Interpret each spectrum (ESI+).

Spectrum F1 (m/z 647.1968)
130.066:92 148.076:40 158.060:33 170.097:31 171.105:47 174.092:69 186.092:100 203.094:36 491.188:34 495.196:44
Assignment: Fragments with one fitting formula: 130.066 C9H8N+. Formula: undetermined. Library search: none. RT = 14.4 min

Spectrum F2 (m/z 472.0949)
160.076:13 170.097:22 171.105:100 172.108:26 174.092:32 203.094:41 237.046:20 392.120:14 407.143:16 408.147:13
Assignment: Formula: undetermined. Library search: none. RT = 14.4 min

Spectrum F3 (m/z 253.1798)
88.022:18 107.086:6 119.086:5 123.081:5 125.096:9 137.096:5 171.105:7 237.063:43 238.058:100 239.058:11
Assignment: Assigned ions: 137.096 C9H13O+, 125.096 C8H13O+, 119.086 C9H11+, 107.086 C8H11+. Ion C15H25O3+, likely [M+H]+ of C15H24O3; structure open. RT = 14.4 min

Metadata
Source given for the study: environmental samples
Material: fracking fluid
Method: amino acid targeted analysis
Title: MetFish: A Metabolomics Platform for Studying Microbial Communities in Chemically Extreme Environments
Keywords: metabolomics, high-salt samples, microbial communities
